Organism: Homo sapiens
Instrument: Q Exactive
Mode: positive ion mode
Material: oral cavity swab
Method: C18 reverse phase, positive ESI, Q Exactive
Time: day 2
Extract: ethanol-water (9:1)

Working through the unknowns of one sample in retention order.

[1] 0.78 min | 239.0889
59.050 20 C3H7O+
70.065 3
89.060 5 C4H9O2+
95.049 5 C6H7O+
99.044 4 C5H7O2+
105.034 38 C7H5O+
109.065 4 C7H9O+
112.087 3
125.059 3 C7H9O2+
137.059 3 C8H9O2+
163.075 35 C10H11O2+ (H5NaO3 lost)
164.079 5
221.079 7 C10H14NaO4+ (H2O lost)
239.089 100 C10H16NaO5+ (precursor)
Interpretation: Tentative composition C10H16NaO5+. A better scan would help confirm this. (p = 0.80)

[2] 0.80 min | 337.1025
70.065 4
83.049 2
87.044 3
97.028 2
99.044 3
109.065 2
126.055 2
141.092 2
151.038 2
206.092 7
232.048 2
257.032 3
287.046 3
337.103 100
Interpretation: Fragments with one fitting formula: 87.044 C4H7O2+, 70.065 C4H8N+. Commonly read as 70.065 (proline immonium), though other structures fit. No confident formula. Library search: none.

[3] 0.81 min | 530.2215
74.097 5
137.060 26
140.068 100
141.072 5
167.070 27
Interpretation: Composition C24H36NO12+; not identified further. A better scan would help confirm this. Much of the strong signal is not assigned to this ion.

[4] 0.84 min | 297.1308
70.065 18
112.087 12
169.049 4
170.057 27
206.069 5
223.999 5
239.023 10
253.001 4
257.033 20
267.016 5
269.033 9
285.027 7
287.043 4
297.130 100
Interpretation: Fragments with one fitting formula: 70.065 C4H8N+. Commonly read as 70.065 (proline immonium), though other structures fit. No confident formula. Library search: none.

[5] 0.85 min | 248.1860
70.065 43
95.049 42 C6H7O+
99.044 41 C5H7O2+
109.065 50 C7H9O+
115.075 43 C6H11O2+
125.060 37 C7H9O2+
125.096 41
153.091 56 C9H13O2+ (C3H13NO2 lost)
167.107 42 C10H15O2+ (C2H11NO2 lost)
177.091 41
188.100 43
195.102 100
213.112 77
248.187 58 C12H26NO4+ (precursor)
Interpretation: Composition C12H26NO4+; not identified further. A better scan would help confirm this. (p = 0.91)

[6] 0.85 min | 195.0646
58.066 25
89.060 20
107.049 22 C7H7O+ (C3H4O3 lost)
107.086 20 C8H11+ (C2O4 lost)
118.046 34
135.044 100 C8H7O2+ (C2H4O2 lost)
135.081 22
138.066 40
149.060 19 C9H9O2+ (CH2O2 lost)
150.055 22
153.055 25 C8H9O3+ (C2H2O lost)
165.055 42 C9H9O3+ (CH2O lost)
178.049 29
195.064 23 C10H11O4+ (precursor)
Interpretation: Ion C10H11O4+, likely [M+H]+ of C10H10O4; structure open. (p = 0.77)

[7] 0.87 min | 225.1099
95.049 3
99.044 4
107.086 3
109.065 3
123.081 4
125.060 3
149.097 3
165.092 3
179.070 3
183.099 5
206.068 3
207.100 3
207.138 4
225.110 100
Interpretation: Precursor loses H2O to 207.100, C2H2O to 183.099. No confident formula. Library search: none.

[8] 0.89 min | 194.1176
58.066 15 C3H8N+
59.050 8 C3H7O+
89.060 10
107.049 10 C7H7O+ (C4H9NO lost)
107.086 9 C8H11+ (C3H5NO2 lost)
118.046 22
135.044 56 C8H7O2+ (C3H9N lost)
135.080 14
138.066 27
149.060 9 C9H9O2+ (C2H7N lost)
149.096 11 C10H13O+ (CH3NO lost)
165.055 16
177.055 8
194.117 100 C11H16NO2+ (precursor)
Interpretation: Ion C11H16NO2+, likely [M+H]+ of C11H15NO2; structure open. (p = 0.85).
Structure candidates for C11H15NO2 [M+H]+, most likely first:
  3,4-Methylenedioxy-N-methylamphetamine (MDMA), CNC(C)Cc1ccc2c(c1)OCO2 (17%)
  1,3-Benzodioxolylbutanamine, CCC(N)Cc1ccc2c(c1)OCO2 (5%)
  none of these (78%)

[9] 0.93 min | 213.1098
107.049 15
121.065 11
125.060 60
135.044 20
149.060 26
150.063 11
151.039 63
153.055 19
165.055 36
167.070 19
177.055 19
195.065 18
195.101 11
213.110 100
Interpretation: Tentative composition C9H18NaO4+. The call may need more than this one scan. Much of the strong signal is not assigned to this ion.

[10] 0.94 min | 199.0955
93.070 24 C7H9+
95.049 76 C6H7O+
99.080 24 C6H11O+
109.065 22 C7H9O+ (C3H6O3 lost)
111.080 19 C7H11O+ (C3H4O3 lost)
123.044 30 C7H7O2+ (C3H8O2 lost)
135.080 44
139.075 22 C8H11O2+ (C2H4O2 lost)
140.047 100 C7H8O3+•
153.091 36 C9H13O2+ (CH2O2 lost)
155.070 29 C8H11O3+ (C2H4O lost)
163.075 17 C10H11O2+ (2 H2O lost)
181.086 21 C10H13O3+ (H2O lost)
199.095 22 C10H15O4+ (precursor)
Interpretation: Ion C10H15O4+, likely [M+H]+ of C10H14O4; structure open. A better scan would help confirm this. (p = 0.86)

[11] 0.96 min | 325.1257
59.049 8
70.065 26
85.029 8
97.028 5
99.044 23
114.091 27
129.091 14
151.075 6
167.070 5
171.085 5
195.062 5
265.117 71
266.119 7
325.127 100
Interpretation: Fragments with one fitting formula: 85.029 C4H5O2+, 70.065 C4H8N+, 59.049 C3H7O+. Commonly read as 70.065 (proline immonium), though other structures fit. No confident formula. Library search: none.

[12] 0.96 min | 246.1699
69.070 11 C5H9+
97.065 7 C6H9O+
99.044 20 C5H7O2+
115.075 15 C6H11O2+
125.060 8 C7H9O2+
127.075 9 C7H11O2+
151.039 7
187.097 100 C9H15O4+ (C3H9N lost)
188.100 10
199.064 45
217.075 53
218.079 7
227.059 12
246.170 46 C12H24NO4+ (precursor)
Interpretation: Ion C12H24NO4+, likely [M]+ of C12H24NO4; structure open. (p = 0.77).
Structure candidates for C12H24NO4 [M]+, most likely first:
  2-(6-carboxyhexanoyloxy)ethyl-trimethylazanium, C[N+](C)(C)CCOC(=O)CCCCCC(=O)O (in silico) (12%)
  none of these (88%)

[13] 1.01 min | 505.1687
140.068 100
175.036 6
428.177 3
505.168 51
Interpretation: Composition C23H30NaO11+; not identified further. This ion alone may not settle the call. Much of the strong signal is not assigned to this ion.

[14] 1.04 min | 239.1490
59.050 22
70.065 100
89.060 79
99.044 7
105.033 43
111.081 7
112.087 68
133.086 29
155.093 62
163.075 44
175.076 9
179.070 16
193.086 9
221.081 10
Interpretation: Fragments with one fitting formula: 89.060 C4H9O2+, 70.065 C4H8N+, 59.050 C3H7O+. Commonly read as 89.060 (polyethylene glycol unit), 70.065 (proline immonium), though other structures fit. No confident formula. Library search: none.

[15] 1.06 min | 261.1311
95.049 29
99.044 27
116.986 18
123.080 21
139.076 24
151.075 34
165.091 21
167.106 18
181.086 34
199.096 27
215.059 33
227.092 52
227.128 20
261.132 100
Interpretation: Tentative composition C10H22NaO6+. This ion alone may not settle the call.

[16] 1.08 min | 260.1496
81.070 43 C6H9+
83.049 48 C5H7O+
95.049 100 C6H7O+
95.085 42 C7H11+
99.044 68 C5H7O2+
109.065 42 C7H9O+
116.986 45
123.080 71
153.092 58 C9H13O2+
165.091 47 C10H13O2+ (C2H9NO3 lost)
207.102 57 C12H15O3+ (2 H2O + NH3 lost)
215.059 97
225.112 54 C12H17O4+ (H2O + NH3 lost)
233.070 53
Interpretation: Ion C12H22NO5+, likely [M+NH4]+ of C12H18O5; structure open. (p = 0.87)

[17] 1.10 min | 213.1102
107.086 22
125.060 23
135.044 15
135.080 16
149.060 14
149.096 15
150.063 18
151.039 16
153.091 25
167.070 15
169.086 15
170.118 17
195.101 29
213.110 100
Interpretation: Precursor loses H2O to 195.101. Fragments with one fitting formula: 107.086 C8H11+. No confident formula. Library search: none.

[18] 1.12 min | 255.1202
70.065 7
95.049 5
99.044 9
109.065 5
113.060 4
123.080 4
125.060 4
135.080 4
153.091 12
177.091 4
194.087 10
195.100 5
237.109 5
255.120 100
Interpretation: Precursor loses H2O to 237.109, C2H4O2 to 195.100. Fragments with one fitting formula: 70.065 C4H8N+. Commonly read as 70.065 (proline immonium), though other structures fit. No confident formula. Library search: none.

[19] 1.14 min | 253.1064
139.039 12 C7H7O3+
193.084 100 C9H14NaO3+ (C2H4O2 lost)
194.087 10
229.038 6
253.104 65 C11H18NaO5+ (precursor)
Interpretation: Ion C11H18NaO5+, likely [M+Na]+ of C11H18O5; structure open. (p = 0.88)

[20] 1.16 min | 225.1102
95.049 10 C6H7O+
99.044 12 C5H7O2+
109.065 9 C7H9O+
111.080 11 C7H11O+
121.101 12
136.076 28
137.060 9 C8H9O2+ (C2H9NaO2 lost)
139.112 21 C9H15O+ (CH3NaO3 lost)
149.096 9 C10H13O+ (H5NaO3 lost)
165.055 20
207.065 11
207.100 10 C10H16NaO3+ (H2O lost)
207.137 13
225.110 100 C10H18NaO4+ (precursor)
Interpretation: Tentative composition C10H18NaO4+. A better scan would help confirm this. (p = 0.85)

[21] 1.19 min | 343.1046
70.065 4
85.029 7 C4H5O2+
87.044 6 C4H7O2+
97.028 40 C5H5O2+
99.044 6 C5H7O2+
105.034 60 C7H5O+
106.037 6
127.039 8 C6H7O3+
163.075 91 C10H11O2+
164.079 9
181.050 100 C9H9O4+
182.027 12
182.052 10
229.038 6
Interpretation: Tentatively COc1cc(C(=O)OCC2OC(O)C(O)C(O)C2O)cc(OC)c1O or a related isomer (C15H20O10, [M+H-H2O]+). Likely class: Tannins. (p = 0.52).
Structure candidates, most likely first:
  COc1cc(C(=O)OCC2OC(O)C(O)C(O)C2O)cc(OC)c1O as [M+H-H2O]+ (52%)
  Benzoic acid + 1O, 2MeO, O-Hex, COc1cc(C(=O)OC2OC(CO)C(O)C(O)C2O)cc(OC)c1O as [M+H-H2O]+ (9%)
  COc1cc2cc(OC)c1OC1OC(COC2=O)C(O)C(O)C1O as [M+H]+ (3%)
  none of these (36%)

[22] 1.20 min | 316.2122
87.044 11 C4H7O2+
99.044 4 C5H7O2+
105.034 21 C7H5O+
123.044 4 C7H7O2+
139.039 3
149.060 100 C9H9O2+
150.063 13
153.055 6 C8H9O3+
159.065 8 C7H11O4+
165.055 9 C9H9O3+
176.092 8 C7H14NO4+
216.123 35 C10H18NO4+
217.125 4
316.212 39 C16H30NO5+ (precursor)
Interpretation: Ion C16H30NO5+, likely [M+H]+ of C16H29NO5; structure open. A better scan would help confirm this. (p = 0.81).
Structure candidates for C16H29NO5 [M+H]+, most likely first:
  COC(=O)CCC(=O)OCCN1C(C)(C)CC(O)CC1(C)C (40%)
  C=C(CC(=O)OC)OOCCN1C(C)(C)CC(O)CC1(C)C (5%)
  COC(=O)CCC(=O)OCCN1C(C)(C)CCC(O)C1(C)C (3%)
  none of these (52%)

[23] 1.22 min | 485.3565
84.081 6 C5H10N+
102.091 100 C5H12NO+
123.116 7 C9H15+
128.106 6 C7H14NO+
139.039 18 C7H7O3+
140.068 20
184.170 57 C11H22NO+
196.080 5
202.107 6 C9H16NO4+
248.987 8
283.151 7
302.195 8 C15H28NO5+
385.271 8 C20H37N2O5+
485.360 58 C26H49N2O6+ (precursor)
Interpretation: Tentatively CC1(C)CC(OC(=O)CCC(=O)OC2CC(C)(C)N(CCO)C(C)(C)C2)CC(C)(C)N1CCO or a related isomer (C26H48N2O6, [M+H]+). (p = 0.52).
Structure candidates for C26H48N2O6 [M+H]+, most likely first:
  CC1(C)CC(OC(=O)CCC(=O)OC2CC(C)(C)N(CCO)C(C)(C)C2)CC(C)(C)N1CCO (39%)
  CCON1C(C)(C)CC(OC(=O)CCC(=O)OC2CC(C)(C)N(OCC)C(C)(C)C2)CC1(C)C (6%)
  none of these (55%)

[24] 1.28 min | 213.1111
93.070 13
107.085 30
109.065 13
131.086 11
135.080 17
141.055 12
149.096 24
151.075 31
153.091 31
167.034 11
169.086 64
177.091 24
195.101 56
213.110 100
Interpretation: Precursor loses H2O to 195.101, 2 H2O to 177.091, C2H4O2 to 153.091, CH2O2 + H2O to 149.096. Formula candidates: C11H17O4+ (89% of fragment height). If C11H17O4+: fragments: 195.101 C11H15O3+, 177.091 C11H13O2+, 169.086 C9H13O3+, 153.091 C9H13O2+, 151.075 C9H11O2+, 149.096 C10H13O+, 141.055 C7H9O3+, 131.086 C10H11+, 109.065 C7H9O+, 107.085 C8H11+, 93.070 C7H9+. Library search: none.

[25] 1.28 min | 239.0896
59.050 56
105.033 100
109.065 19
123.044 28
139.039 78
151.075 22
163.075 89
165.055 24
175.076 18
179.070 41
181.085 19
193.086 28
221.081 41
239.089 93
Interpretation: Precursor loses CH2O2 to 193.086. Formula candidates: C12H15O5+ (89% of fragment height). If right, neutral C12H14O5, [M+H]+. If C12H15O5+: fragments: 221.081 C12H13O4+, 193.086 C11H13O3+, 181.085 C10H13O3+, 179.070 C10H11O3+, 175.076 C11H11O2+, 165.055 C9H9O3+, 163.075 C10H11O2+, 151.075 C9H11O2+, 139.039 C7H7O3+, 123.044 C7H7O2+, 109.065 C7H9O+, 105.033 C7H5O+, 59.050 C3H7O+. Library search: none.

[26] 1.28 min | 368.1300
106.065 100 C7H8N+
128.053 29 C6H10NS+
134.060 13 C8H8NO+
147.092 38 C9H11N2+
151.086 21 C8H11N2O+
160.043 57 C6H10NO2S+
174.058 51 C7H12NO2S+
175.087 44 C10H11N2O+
189.069 45
191.084 12
261.105 17 C14H17N2OS+
279.116 20 C14H19N2O2S+ (C2H3NO3 lost)
307.110 52 C15H19N2O3S+ (CH3NO2 lost)
324.137 46 C15H22N3O3S+ (CO2 lost)
Interpretation: Tentatively CC1(C)SC(C(NC(=O)C(N)c2ccccc2)C(=O)O)NC1C(=O)O or a related isomer (C16H21N3O5S, [M+H]+). (p = 0.60).
Structure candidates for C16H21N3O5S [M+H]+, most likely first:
  CC1(C)SC(C(NC(=O)C(N)c2ccccc2)C(=O)O)NC1C(=O)O (60%)
  none of these (40%)

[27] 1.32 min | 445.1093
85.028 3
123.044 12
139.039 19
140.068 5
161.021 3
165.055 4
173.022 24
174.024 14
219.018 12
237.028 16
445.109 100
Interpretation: Fragments with one fitting formula: 123.044 C7H7O2+, 85.028 C4H5O2+. No confident formula. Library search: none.

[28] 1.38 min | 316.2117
85.065 7 C5H9O+
87.044 11 C4H7O2+
99.044 6 C5H7O2+
102.091 6 C5H12NO+
105.034 9 C7H5O+
115.039 6 C5H7O3+
149.060 44 C9H9O2+
150.063 6
159.065 25 C7H11O4+
165.055 10 C9H9O3+
176.092 24 C7H14NO4+
216.123 96 C10H18NO4+
217.127 11
316.212 100 C16H30NO5+ (precursor)
Interpretation: Tentative composition C16H30NO5+. (p = 0.71).
Structure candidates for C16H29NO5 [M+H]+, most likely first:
  COC(=O)CCC(=O)OCCN1C(C)(C)CC(O)CC1(C)C (42%)
  none of these (58%)

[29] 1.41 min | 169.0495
81.034 7 C5H5O+ (C3H4O3 lost)
95.086 4
109.028 38 C6H5O2+ (C2H4O2 lost)
109.065 6
111.008 4
111.044 5 C6H7O2+ (C2H2O2 lost)
123.080 6
126.031 21 C6H6O3+•
141.055 100 C7H9O3+ (CO lost)
142.058 8
151.075 3
154.026 6
169.050 54 C8H9O4+ (precursor)
Interpretation: Ion C8H9O4+, likely [M+H]+ of C8H8O4; structure open. (p = 0.82).
Structure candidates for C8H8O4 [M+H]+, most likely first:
  2,6-Dimethoxyquinone, COC1=CC(=O)C=C(OC)C1=O (30%)
  2,5-Dimethoxy-1,4-benzoquinone, COC1=CC(=O)C(OC)=CC1=O (17%)
  4,5-dimethoxycyclohexa-3,5-diene-1,2-dione, COC1=CC(=O)C(=O)C=C1OC (9%)
  3,5-dimethoxycyclohexa-3,5-diene-1,2-dione, COC1=CC(=O)C(=O)C(OC)=C1 (5%)
  none of these (39%)
